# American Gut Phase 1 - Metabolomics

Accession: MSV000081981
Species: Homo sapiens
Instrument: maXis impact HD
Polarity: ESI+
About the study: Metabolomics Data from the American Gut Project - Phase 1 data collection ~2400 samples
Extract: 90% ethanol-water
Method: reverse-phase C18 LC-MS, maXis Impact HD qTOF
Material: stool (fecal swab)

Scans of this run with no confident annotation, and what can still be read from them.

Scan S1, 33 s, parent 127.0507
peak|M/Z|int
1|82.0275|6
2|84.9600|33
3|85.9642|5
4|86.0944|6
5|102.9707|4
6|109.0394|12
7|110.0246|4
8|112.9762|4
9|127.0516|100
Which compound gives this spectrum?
Neutral losses: NH3 to 110.0246, H2O to 109.0394. Fragments with one fitting formula: 109.0394 C5H5N2O+.

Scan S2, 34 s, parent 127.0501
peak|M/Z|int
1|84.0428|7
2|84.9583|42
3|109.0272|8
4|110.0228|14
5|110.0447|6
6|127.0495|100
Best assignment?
Ion C5H7N2O2+, likely [M+H]+ of C5H6N2O2; structure open.

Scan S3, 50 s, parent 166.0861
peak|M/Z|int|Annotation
1|84.9589|27|
2|103.0567|12|
3|120.0812|100|C8H10N+ phenylalanine immonium
4|125.9902|6|
5|143.9969|5|
6|148.9685|5|
7|149.0216|5|
8|149.0580|17|
9|153.9644|5|
10|166.0848|83|precursor
Annotation?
Best structure, with high confidence: Phenylalanine, NC(Cc1ccccc1)C(=O)O (C9H11NO2, [M+H]+). This scan alone may not settle the call. Estimated probability 0.92.
Chance of each structure for C9H11NO2 [M+H]+: Phenylalanine, NC(Cc1ccccc1)C(=O)O 0.92; not listed 0.08

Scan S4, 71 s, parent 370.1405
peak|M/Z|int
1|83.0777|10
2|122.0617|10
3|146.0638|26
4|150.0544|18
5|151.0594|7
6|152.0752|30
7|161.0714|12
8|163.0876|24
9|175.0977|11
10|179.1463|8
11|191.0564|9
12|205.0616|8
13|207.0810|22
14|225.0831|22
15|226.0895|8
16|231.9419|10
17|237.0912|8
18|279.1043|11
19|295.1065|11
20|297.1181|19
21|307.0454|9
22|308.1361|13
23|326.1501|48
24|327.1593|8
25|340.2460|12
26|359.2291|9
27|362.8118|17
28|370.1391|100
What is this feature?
Neutral losses: CO2 to 326.1501, C2H5NO2 to 295.1065.

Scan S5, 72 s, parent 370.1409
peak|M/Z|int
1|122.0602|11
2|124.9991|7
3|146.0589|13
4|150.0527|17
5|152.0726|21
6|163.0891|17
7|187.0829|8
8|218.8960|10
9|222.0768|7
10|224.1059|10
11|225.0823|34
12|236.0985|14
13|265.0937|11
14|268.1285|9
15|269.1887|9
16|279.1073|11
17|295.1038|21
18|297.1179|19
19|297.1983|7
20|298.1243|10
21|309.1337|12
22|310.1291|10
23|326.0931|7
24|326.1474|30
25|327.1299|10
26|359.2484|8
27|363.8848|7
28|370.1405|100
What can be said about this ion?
Fragments with one fitting formula: 122.0602 C7H8NO+.

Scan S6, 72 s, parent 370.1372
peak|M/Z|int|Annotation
1|146.0639|14|
2|150.0530|29|C6H7F3N+
3|163.0859|32|C9H11N2O+
4|174.0014|7|
5|175.0704|10|
6|175.0899|10|
7|185.0716|21|
8|196.9539|11|
9|204.0709|9|
10|206.1028|8|
11|207.0750|17|C10H11N2O3+
12|219.0240|7|C12H5F2O2+
13|222.0993|9|C11H14N2O3+•
14|225.0899|21|C15H13O2+
15|234.0813|10|C9H12F2N2O3+•
16|248.0734|7|C16H9FN2+•
17|265.0638|7|C12H9F2N3O2+•
18|265.1052|12|C12H16F3O3+
19|279.1193|13|
20|280.0985|11|C17H13FN2O+•
21|295.1112|16|
22|296.1150|11|
23|297.1210|23|C15H16F3N2O+ (C2H3NO2 lost)
24|308.1385|11|C15H19FN3O3+ (C2F2 lost)
25|309.1195|14|C16H16F3N2O+ (CH3NO2 lost)
26|326.1527|15|
27|338.9470|10|
28|370.1393|100|precursor
What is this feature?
Tentative composition C17H19F3N3O3+. Estimated probability 0.57.

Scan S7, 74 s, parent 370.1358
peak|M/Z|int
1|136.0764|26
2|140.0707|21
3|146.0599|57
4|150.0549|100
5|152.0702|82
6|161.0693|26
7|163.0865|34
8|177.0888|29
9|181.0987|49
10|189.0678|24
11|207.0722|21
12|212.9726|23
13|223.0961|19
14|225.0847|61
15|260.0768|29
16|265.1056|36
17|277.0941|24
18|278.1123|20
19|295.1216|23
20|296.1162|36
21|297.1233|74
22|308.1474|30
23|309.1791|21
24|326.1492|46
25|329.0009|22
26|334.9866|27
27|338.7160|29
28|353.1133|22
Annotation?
Fragments with one fitting formula: 140.0707 C7H10NO2+, 136.0764 C8H10NO+.

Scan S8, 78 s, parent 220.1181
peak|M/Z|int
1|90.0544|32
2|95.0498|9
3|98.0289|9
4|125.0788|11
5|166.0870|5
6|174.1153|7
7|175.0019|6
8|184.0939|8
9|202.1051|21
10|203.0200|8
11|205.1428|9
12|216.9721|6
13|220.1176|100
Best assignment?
Ion C9H18NO5+, likely [M+H]+ of C9H17NO5; structure open.

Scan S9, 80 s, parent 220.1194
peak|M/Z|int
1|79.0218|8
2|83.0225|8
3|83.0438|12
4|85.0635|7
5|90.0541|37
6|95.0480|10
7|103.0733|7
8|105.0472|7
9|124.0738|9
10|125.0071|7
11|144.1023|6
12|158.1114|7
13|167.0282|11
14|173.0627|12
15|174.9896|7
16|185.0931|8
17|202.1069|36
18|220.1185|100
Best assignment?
Ion formula C9H18NO5+; adduct and structure open. This scan alone may not settle the call.

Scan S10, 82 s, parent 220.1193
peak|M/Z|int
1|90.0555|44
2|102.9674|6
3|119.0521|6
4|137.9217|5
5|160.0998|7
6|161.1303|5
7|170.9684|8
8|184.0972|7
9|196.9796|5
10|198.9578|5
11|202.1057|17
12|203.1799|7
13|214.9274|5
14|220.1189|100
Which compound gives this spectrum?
Ion formula C9H18NO5+; adduct and structure open. This scan alone may not settle the call.

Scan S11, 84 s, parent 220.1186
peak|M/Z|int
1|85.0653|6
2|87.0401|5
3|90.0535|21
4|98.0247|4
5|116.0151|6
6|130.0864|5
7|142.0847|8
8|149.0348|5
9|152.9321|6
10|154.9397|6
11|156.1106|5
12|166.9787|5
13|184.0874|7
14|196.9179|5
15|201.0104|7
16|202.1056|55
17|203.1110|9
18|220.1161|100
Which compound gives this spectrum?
Tentative composition C9H18NO5+.

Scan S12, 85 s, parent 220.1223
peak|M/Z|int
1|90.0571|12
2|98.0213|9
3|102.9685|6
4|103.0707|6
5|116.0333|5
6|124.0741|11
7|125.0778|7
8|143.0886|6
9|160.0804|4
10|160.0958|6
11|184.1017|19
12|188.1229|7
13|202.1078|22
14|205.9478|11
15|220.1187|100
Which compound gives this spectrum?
Neutral losses: 2 H2O to 184.1017.

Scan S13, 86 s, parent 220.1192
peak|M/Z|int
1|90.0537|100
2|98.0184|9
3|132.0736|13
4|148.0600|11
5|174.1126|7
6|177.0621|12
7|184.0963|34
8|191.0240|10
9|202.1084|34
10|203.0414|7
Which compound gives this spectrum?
Neutral losses: H2O to 202.1084. Fragments with one fitting formula: 174.1126 C8H16NO3+.

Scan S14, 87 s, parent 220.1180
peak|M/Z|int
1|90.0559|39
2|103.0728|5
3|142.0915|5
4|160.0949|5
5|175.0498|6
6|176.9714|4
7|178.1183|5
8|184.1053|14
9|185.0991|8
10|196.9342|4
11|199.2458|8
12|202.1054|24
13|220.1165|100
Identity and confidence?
Ion formula C9H18NO5+; adduct and structure open.

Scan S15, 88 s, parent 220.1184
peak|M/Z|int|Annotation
1|90.0544|68|C3H8NO2+
2|95.0469|5|
3|103.0773|4|
4|107.0826|5|
5|124.0764|7|C7H10NO+ (C2H8O4 lost)
6|154.9995|5|
7|166.0147|4|
8|166.0836|4|
9|184.0967|10|C9H14NO3+ (2 H2O lost)
10|192.0625|3|
11|202.1056|48|
12|203.1476|5|
13|220.1182|100|precursor
What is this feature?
[M+H]+ of C9H17NO5, probably pantothenic acid, CC(C)(CO)C(O)C(=O)NCCC(=O)O. This scan alone may not settle the call. Estimated probability 0.86.
Chance of each structure for C9H17NO5 [M+H]+: pantothenic acid, CC(C)(CO)C(O)C(=O)NCCC(=O)O 0.86; not listed 0.14

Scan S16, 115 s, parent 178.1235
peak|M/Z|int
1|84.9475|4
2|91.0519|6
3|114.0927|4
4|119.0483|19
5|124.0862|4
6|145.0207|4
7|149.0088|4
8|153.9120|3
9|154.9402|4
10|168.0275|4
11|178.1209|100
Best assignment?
Ion formula C11H16NO+; adduct and structure open. This scan alone may not settle the call.

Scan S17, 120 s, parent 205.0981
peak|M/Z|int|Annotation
1|109.1019|4|C8H13+ (C3N2O2 lost)
2|113.9636|6|
3|115.0558|5|
4|118.0641|7|C8H8N+ (*c1c[nH]c2ccccc12)
5|125.0041|8|
6|132.0822|8|
7|146.0609|46|
8|159.0058|7|
9|160.0746|8|C10H10NO+ (CH3NO lost)
10|169.1190|10|
11|170.0577|7|
12|186.0556|6|
13|187.0970|5|
14|188.0335|4|
15|188.0694|100|C11H10NO2+ (NH3 lost)
16|205.0997|13|
Best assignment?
[M+H]+ of C11H12N2O2, probably Tryptophan, NC(Cc1c[nH]c2ccccc12)C(=O)O. This scan alone may not settle the call. Estimated probability 0.77.
Chance of each structure for C11H12N2O2 [M+H]+: Tryptophan, NC(Cc1c[nH]c2ccccc12)C(=O)O 0.77; not listed 0.23

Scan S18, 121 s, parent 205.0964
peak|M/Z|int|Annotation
1|117.0532|5|
2|118.0615|4|
3|130.0547|5|
4|132.0858|4|
5|134.9750|4|
6|141.0930|7|
7|142.0573|4|
8|146.0587|23|
9|147.0619|5|
10|149.1228|6|
11|159.0835|5|
12|169.9868|7|
13|170.0541|4|
14|170.9962|8|
15|181.0287|5|
16|188.0700|100|C11H10NO2+ (NH3 lost)
17|189.0729|20|
18|193.9353|5|
19|205.0971|25|precursor
Identity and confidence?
Tentatively Tryptophan, NC(Cc1c[nH]c2ccccc12)C(=O)O (C11H12N2O2, [M+H]+). Class: Indoles and derivatives. This scan alone may not settle the call. Estimated probability 0.69.
Chance of each structure for C11H12N2O2 [M+H]+: Tryptophan, NC(Cc1c[nH]c2ccccc12)C(=O)O 0.69; 2-(1H-indol-3-ylmethylamino)acetic acid, O=C(O)CNCc1c[nH]c2ccccc12 0.04; not listed 0.27

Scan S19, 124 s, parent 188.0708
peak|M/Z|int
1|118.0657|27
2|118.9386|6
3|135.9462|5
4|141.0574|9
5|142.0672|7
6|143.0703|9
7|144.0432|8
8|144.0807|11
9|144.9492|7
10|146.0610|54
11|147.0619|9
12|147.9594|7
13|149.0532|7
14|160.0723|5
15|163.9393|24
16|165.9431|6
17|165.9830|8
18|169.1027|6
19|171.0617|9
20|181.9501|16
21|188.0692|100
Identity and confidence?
Ion formula C11H10NO2+; adduct and structure open.
